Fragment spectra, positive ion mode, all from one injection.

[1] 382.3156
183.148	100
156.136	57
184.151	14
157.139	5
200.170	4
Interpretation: Ion formula probably C20H40N5O2+. Another ion of the same compound would help confirm this. Estimated probability 0.63. Eluted at 4.0 min.

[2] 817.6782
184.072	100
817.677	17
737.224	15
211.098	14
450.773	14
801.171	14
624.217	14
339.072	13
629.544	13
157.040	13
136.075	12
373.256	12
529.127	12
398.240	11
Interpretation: Ion formula probably C46H94N2O7P+. A better scan would help confirm this. Eluted at 5.3 min.

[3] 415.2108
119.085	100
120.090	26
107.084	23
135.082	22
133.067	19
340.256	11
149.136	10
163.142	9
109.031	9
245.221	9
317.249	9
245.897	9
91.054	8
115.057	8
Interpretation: Fragments: 119.085 C9H11+, 91.054 C7H7+. Ion formula probably C24H31O6+. Much of the strong signal is not assigned to this ion. Eluted at 5.7 min.

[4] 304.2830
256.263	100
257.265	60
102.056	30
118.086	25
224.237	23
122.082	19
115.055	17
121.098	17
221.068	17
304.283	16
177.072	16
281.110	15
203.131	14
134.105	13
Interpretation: Fragments: 256.263 C16H34NO+, 224.237 C15H30N+, 118.086 C5H12NO2+. Composition C17H38NO3+; not identified further. Much of the strong signal is not assigned to this ion. Eluted at 5.9 min.

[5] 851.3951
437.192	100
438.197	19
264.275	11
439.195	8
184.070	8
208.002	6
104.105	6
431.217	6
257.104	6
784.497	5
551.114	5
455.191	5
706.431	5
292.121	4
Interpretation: Ion formula probably C48H60NaO12+. A better scan would help confirm this. Estimated probability 0.68. Eluted at 6.0 min.

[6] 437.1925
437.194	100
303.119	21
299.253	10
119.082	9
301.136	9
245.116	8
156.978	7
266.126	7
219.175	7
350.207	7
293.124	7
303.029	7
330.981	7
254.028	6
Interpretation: Ion formula probably C24H30NaO6+. Another ion of the same compound would help confirm this. Eluted at 6.0 min.

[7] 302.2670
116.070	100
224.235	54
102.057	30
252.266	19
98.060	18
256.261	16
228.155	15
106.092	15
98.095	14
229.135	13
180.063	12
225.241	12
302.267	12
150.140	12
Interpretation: Losses from the precursor: CH2O2 to 256.261. Fragment formulas: 224.235 C15H30N+, 116.070 C5H10NO2+, 98.060 C5H8NO+. Ion formula probably C17H36NO3+. Estimated probability 0.85. Eluted at 6.1 min.

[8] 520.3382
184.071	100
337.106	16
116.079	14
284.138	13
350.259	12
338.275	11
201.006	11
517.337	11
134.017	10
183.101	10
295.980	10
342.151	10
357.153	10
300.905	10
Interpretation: Ion formula probably C26H51NO7P+. Eluted at 6.3 min.

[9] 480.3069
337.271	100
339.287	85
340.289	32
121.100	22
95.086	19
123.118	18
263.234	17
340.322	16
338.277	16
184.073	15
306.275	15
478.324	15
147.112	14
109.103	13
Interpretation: Losses from the precursor: C2H8NO4P to 339.287. Main product ions: 339.287 C21H39O3+, 337.271 C21H37O3+, 121.100 C9H13+, 95.086 C7H11+. Ion formula probably C23H47NO7P+. Class: Glycerophospholipids. Estimated probability 0.57. Eluted at 6.3 min.

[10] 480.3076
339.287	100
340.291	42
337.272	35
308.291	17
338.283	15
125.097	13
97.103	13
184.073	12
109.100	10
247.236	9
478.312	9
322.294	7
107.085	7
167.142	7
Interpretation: Main product ions: 339.287 C21H39O3+, 338.283 C17H41NO3P+, 337.272 C21H37O3+, 184.073 C5H15NO4P+, 125.097 C8H13O+, 109.100 C8H13+. Ion formula probably C23H47NO7P+. Class: Glycerophospholipids. Estimated probability 0.81. Eluted at 6.4 min.

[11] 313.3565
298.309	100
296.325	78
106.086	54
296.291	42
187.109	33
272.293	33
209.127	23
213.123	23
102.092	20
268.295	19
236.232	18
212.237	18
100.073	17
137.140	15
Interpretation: Ion formula probably C20H45N2+. A better scan would help confirm this. Much of the strong signal is not assigned to this ion. Eluted at 6.5 min.

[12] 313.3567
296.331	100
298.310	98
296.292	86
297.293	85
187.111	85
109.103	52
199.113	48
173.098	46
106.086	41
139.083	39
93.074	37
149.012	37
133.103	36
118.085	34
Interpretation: Losses from the precursor: NH3 to 296.331. Composition C20H45N2+; not identified further. A better scan would help confirm this. Much of the strong signal is not assigned to this ion. Eluted at 6.5 min.

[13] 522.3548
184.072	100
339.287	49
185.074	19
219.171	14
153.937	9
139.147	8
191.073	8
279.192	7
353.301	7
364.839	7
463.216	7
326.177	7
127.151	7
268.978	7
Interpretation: Peaks explained: 339.287 C21H39O3+, 184.072 C5H15NO4P+. Ion formula probably C26H53NO7P+. Class: Glycerophospholipids. Estimated probability 0.81. Eluted at 6.5 min.

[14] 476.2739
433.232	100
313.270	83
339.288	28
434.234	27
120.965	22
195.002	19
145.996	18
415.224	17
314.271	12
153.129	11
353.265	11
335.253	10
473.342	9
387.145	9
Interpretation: Assigned ions: 433.232 C19H39NaO7P+, 339.288 C19H40NaO3+. Probably LPE 16:0, C21H44NO7P, as [M+Na]+. Estimated probability 0.74. Eluted at 6.6 min.

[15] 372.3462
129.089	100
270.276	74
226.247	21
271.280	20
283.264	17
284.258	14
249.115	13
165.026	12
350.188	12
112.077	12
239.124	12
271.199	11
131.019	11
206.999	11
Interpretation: Ion formula probably C22H46NO3+. Much of the strong signal is not assigned to this ion. Eluted at 6.8 min.

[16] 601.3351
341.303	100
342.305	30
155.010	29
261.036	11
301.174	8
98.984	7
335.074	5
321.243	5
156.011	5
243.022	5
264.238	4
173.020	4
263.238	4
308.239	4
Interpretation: Fragments: 341.303 C21H41O3+, 155.010 C3H8O5P+. Probably LPI 18:0, C27H53O12P, as [M+H]+. Estimated probability 0.73. Eluted at 6.9 min.

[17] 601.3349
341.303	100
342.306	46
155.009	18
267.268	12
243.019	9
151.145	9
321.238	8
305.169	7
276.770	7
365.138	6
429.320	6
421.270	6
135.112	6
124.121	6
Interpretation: Tentatively the lipid LPI 18:0 (C27H53O12P, [M+H]+). A better scan would help confirm this. Estimated probability 0.59. Eluted at 6.9 min.

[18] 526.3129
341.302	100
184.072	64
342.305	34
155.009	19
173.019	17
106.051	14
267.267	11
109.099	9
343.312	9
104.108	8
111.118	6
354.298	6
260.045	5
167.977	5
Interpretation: Fragments: 341.302 C21H41O3+, 184.072 C5H15NO4P+. Tentatively the lipid LPS 18:0 (C24H48NO9P, [M+H]+). Estimated probability 0.55. Eluted at 7.0 min.

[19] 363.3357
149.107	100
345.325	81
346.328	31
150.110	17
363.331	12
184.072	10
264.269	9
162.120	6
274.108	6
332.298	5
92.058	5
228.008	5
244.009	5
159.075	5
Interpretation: Losses from the precursor: H2O to 345.325. Assigned ions: 345.325 C23H41N2+, 264.269 C18H34N+, 149.107 C9H13N2+. Ion formula probably C23H43N2O+. Estimated probability 0.57. Eluted at 7.2 min.

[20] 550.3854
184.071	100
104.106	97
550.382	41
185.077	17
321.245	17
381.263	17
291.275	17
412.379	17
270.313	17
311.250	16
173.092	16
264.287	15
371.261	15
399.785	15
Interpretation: Peaks explained: 412.379 C25H50NO3+, 270.313 C18H40N+, 104.106 C5H14NO+. Ion formula probably C28H57NO7P+. Eluted at 7.4 min.

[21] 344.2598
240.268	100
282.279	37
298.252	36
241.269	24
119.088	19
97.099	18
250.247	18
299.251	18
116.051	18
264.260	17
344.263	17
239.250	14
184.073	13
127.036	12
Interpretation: Fragments: 282.279 C18H36NO+, 240.268 C16H34N+, 119.088 C6H15S+. Ion formula probably C19H38NO2S+. Eluted at 7.5 min.

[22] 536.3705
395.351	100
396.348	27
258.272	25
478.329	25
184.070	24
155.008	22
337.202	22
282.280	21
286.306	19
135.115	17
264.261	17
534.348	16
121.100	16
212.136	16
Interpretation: Losses from the precursor: C2H8NO4P to 395.351. Ion formula probably C27H55NO7P+. A better scan would help confirm this. Eluted at 7.9 min.

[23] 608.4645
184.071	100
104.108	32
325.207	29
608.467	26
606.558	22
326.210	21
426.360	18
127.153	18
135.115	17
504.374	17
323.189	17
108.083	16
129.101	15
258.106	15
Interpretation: Ion formula probably C32H67NO7P+. A better scan would help confirm this. Eluted at 7.9 min.

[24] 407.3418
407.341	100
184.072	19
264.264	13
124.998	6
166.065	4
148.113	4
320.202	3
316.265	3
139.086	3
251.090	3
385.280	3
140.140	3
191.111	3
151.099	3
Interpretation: No formula scored well. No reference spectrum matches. Eluted at 8.1 min.

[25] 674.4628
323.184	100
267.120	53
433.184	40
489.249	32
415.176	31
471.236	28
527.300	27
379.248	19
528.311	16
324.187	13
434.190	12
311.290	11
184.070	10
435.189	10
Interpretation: [M+NH4]+ of C39H60O8; best candidate, uncertain: CC(C)(C)c1cc(CCC(=O)OCC(CO)(CO)COC(=O)CCc2cc(C(C)(C)C)c(O)c(C(C)(C)C)c2)cc(C(C)(C)C)c1O. A better scan would help confirm this. Estimated probability 0.56. Eluted at 8.2 min.
Candidates for C39H60O8 [M+NH4]+, with the chance of each: 0.56 CC(C)(C)c1cc(CCC(=O)OCC(CO)(CO)COC(=O)CCc2cc(C(C)(C)C)c(O)c(C(C)(C)C)c2)cc(C(C)(C)C)c1O; 0.44 something else

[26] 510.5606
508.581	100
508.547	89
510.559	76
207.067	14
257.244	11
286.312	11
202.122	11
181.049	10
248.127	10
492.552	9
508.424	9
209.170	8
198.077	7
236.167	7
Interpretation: Ion formula probably C34H72NO+. A better scan would help confirm this. Eluted at 8.3 min.

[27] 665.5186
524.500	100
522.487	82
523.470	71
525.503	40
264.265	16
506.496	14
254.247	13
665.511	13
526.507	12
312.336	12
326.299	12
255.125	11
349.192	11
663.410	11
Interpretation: Losses from the precursor: C2H8NO4P to 524.500. Fragments: 524.500 C33H66NO3+, 522.487 C33H64NO3+. Tentatively the lipid PE-Cer 33:0;O3 (C35H73N2O7P, [M+H]+). Estimated probability 0.57. Eluted at 8.9 min.

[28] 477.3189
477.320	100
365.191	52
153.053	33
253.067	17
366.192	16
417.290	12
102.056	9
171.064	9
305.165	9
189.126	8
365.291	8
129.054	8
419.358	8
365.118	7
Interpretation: Ion formula probably C28H45O6+. A better scan would help confirm this. Eluted at 9.0 min.

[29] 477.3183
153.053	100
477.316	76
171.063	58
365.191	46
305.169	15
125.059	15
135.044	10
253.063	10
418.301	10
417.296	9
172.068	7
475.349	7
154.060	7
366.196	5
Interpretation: Assigned ions: 365.191 C18H30NaO6+, 305.169 C16H26NaO4+, 171.063 C8H11O4+, 153.053 C6H10NaO3+, 135.044 C8H7O2+, 125.059 C7H9O2+. Likely formula C26H46O6 ([M+Na]+, ion C26H46NaO6+). Estimated probability 0.87. Eluted at 9.1 min.
Candidates for C26H46O6 [M+Na]+, with the chance of each: 0.06 CCCCC(CC)COC(=O)C1CCC(OC(C)=O)CC1C(=O)OCC(CC)CCCC (in silico); 0.04 CCCCC(CC)COC(=O)C1CC(OC(C)=O)CC(C(=O)OCC(CC)CCCC)C1 (in silico); 0.90 something else

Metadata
Source: Homo sapiens
MS platform: maXis
Study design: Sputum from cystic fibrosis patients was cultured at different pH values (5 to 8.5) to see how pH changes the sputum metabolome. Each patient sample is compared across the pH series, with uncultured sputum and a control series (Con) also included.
Run details: dose: pH 7; material: cystic fibrosis sputum; clinical group: cystic fibrosis; treatment: culture in medium at set pH
Title: WinCF pH Experiment Dec 2015
MassIVE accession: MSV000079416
